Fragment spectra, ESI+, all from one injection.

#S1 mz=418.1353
strong (>30%): 111.0442 [C6H7O2+] 129.0547 [C6H9O3+] 147.0655 [C6H11O4+] 201.1120 [C10H17O4+] 319.0821 [C16H15O7+ (CH9NO4 lost)] 337.0925 [C16H17O8+ (CH7NO3 lost)] 365.0874 [C17H17O9+ (2 H2O + NH3 lost)] 383.0977 [C17H19O10+ (H2O + NH3 lost)] 401.1058 401.2177
medium (5-30%): 319.1185 347.0783 355.1039 365.1247
Result: C17H24NO11+; most likely C17H20O11 as [M+NH4]+. No structure assigned. Retention 1.0 min.

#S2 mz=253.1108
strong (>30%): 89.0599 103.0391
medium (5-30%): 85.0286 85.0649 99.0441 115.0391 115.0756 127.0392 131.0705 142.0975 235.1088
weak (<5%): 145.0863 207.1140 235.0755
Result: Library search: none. Ranked ion formulas (unconfirmed): C10H21O5S+, score 0.09. Small ions: 142.0975 C6H12N3O+, 131.0705 C6H11O3+, 115.0756 C6H11O2+, 103.0391 C4H7O3+, 89.0599 C4H9O2+, 85.0649 C5H9O+. Possible markers: 89.0599 (polyethylene glycol unit). Retention 1.0 min.

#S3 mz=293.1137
strong (>30%): 293.1144 [C14H17N2O5+ (precursor)]
medium (5-30%): 247.1095 247.1457 249.1231 [C13H17N2O3+ (CO2 lost)] 275.1031 [C14H15N2O4+ (H2O lost)] 275.1390
weak (<5%): 75.0443 [C3H7O2+] 95.0492 [C6H7O+] 99.0442 [C5H7O2+] 101.0598 [C5H9O2+] 122.0601 [C7H8NO+] 136.0758 [C8H10NO+] 231.1151 276.1262
Result: The ion is C14H17N2O5+. Retention 1.1 min.

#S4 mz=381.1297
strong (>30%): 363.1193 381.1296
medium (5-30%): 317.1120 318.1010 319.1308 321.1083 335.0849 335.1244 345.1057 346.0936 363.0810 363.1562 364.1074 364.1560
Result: The ion is C17H21N2O8+. Retention 1.1 min.

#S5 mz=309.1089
strong (>30%): 291.0981 [C14H15N2O5+ (H2O lost)] 309.1095 [C14H17N2O6+ (precursor)]
medium (5-30%): 247.1069 [C13H15N2O3+ (CH2O3 lost)] 263.1031 [C13H15N2O4+ (CH2O2 lost)] 273.0869 [C14H13N2O4+ (2 H2O lost)] 291.1341 292.1233
weak (<5%): 220.0976 [C12H14NO3+ (C2H3NO3 lost)] 245.0940 246.1133 247.1453 263.1394 265.1173 292.0836
Result: C14H17N2O6+; most likely C14H16N2O6 as [M+H]+. No structure assigned. Retention 0.9 min.
Candidates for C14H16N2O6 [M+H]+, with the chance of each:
  Indicaxanthin, O=C([O-])C1=CC(=CC=[N+]2CCCC2C(=O)O)CC(C(=O)O)N1: 0.10
  not listed: 0.90

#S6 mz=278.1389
strong (>30%): 278.1398 [C15H20NO4+ (precursor)]
weak (<5%): 99.0440 [C5H7O2+] 111.0442 [C6H7O2+] 113.0596 [C6H9O2+] 142.0864 [C7H12NO2+] 158.0812 [C7H12NO3+] 174.1490 218.1180 [C13H16NO2+ (C2H4O2 lost)] 232.0979 [C13H14NO3+ (C2H6O lost)] 232.1352 250.1072 [C13H16NO4+ (C2H4 lost)] 260.0971 260.1296 261.1238
Result: C15H20NO4+; most likely C15H19NO4 as [M+H]+. No structure assigned. Retention 1.2 min.

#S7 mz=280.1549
strong (>30%): 280.1557 [C15H22NO4+ (precursor)]
medium (5-30%): 262.1091
weak (<5%): 98.0602 [C5H8NO+] 101.0598 [C5H9O2+] 110.0602 [C6H8NO+] 111.0443 [C6H7O2+] 126.0549 [C6H8NO2+] 220.0978 [C12H14NO3+ (C3H8O lost)] 234.1136 [C13H16NO3+ (C2H6O lost)] 235.1084 248.0922 262.0736 262.1466 263.1032
Result: Tentative composition C15H22NO4+. A better scan would help confirm this. Retention 1.0 min.

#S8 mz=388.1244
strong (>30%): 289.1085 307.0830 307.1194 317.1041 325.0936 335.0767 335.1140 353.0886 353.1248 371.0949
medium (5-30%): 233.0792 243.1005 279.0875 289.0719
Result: C16H22NO10+; most likely C16H18O10 as [M+NH4]+. No structure assigned. Retention 1.2 min.

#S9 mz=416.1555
strong (>30%): 271.0968 [C16H15O4+] 289.1077 [C16H17O5+] 317.0660 [C16H13O7+ (C2H13NO3 lost)] 317.1025 [C17H17O6+ (CH9NO4 lost)] 335.0767 [C16H15O8+ (C2H11NO2 lost)] 335.1135 [C17H19O7+ (CH7NO3 lost)] 345.0977 [C18H17O7+ (H9NO3 lost)] 353.0880 [C16H17O9+ (C2H9NO lost)] 363.0710 363.1085 [C18H19O8+ (2 H2O + NH3 lost)] 381.0825 381.1201 399.0933 399.1400
Result: C18H26NO10+; most likely C18H22O10 as [M+NH4]+. No structure assigned. Retention 1.1 min.

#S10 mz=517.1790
strong (>30%): 84.0445 [C4H6NO+] 102.0550 [C4H8NO2+] 130.0500 [C5H8NO3+] 147.0763 [C5H11N2O3+] 168.0656 [C8H10NO3+] 196.0607 [C9H10NO4+] 213.0870 [C9H13N2O4+] 241.0820 [C10H13N2O5+] 259.0923 [C10H15N2O6+] 471.1723 [C19H27N4O10+ (CH2O2 lost)]
medium (5-30%): 150.0550 [C8H8NO2+] 195.0765 [C9H11N2O3+] 453.1616 [C19H25N4O9+ (CH2O2 + H2O lost)] 517.1758 [C20H29N4O12+ (precursor)]
Result: Tentative composition C20H29N4O12+. Class: Carboxylic acids and derivatives. Retention 0.9 min.

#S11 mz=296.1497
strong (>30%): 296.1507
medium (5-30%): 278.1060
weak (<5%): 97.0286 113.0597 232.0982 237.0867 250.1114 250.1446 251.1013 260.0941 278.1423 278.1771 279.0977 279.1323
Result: Likely calcium adduct ion: CaC9H26N3O5+. Retention 1.0 min.

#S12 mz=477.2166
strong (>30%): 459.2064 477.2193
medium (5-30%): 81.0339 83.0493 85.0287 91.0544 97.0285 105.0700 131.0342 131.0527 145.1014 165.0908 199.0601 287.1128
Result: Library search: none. Ranked ion formulas (unconfirmed): C17H34N4NaO10+, score 0.44. Mass differences fit H2O to 459.2064. Small ions: 145.1014 C11H13+, 131.0342 C5H7O4+, 105.0700 C8H9+, 97.0285 C5H5O2+, 91.0544 C7H7+, 85.0287 C4H5O2+, 83.0493 C5H7O+, 81.0339 C5H5O+. Possible markers: 91.0544 (benzyl or tropylium). Retention 1.0 min.

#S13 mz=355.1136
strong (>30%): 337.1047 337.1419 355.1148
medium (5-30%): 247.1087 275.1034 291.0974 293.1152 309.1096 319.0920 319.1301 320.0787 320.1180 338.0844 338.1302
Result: C15H19N2O8+; most likely C15H18N2O8 as [M+H]+. No structure assigned. Retention 1.0 min.

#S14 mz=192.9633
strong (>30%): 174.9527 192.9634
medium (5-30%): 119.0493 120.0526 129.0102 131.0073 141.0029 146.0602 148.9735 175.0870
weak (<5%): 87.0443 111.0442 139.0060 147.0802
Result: Tentative composition C7H5Cl2O2+. The selected precursor is its M+2 isotope peak. Retention 1.0 min.

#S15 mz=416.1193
strong (>30%): 271.0965 [C16H15O4+] 317.0657 [C16H13O7+ (CH9NO4 lost)] 317.1027 335.0766 [C16H15O8+ (CH7NO3 lost)] 335.1134 345.0974 353.0834 353.1275 363.0712 [C17H15O9+ (2 H2O + NH3 lost)] 363.1091 381.0829 [C17H17O10+ (H2O + NH3 lost)] 381.1189 399.0934 [C17H19O11+ (NH3 lost)] 399.1402
Result: C17H22NO11+; most likely C17H18O11 as [M+NH4]+. No structure assigned. Retention 1.1 min.

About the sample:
Source given for the study: environmental samples
Mass spectrometer: Q Exactive
Study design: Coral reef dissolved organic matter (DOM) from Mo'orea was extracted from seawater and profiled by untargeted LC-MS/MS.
Material: seawater DOM (PPL extract)
Method: Q Exactive LC-MS/MS, PPL extract
Setting: coral reef, Mo'orea
Project: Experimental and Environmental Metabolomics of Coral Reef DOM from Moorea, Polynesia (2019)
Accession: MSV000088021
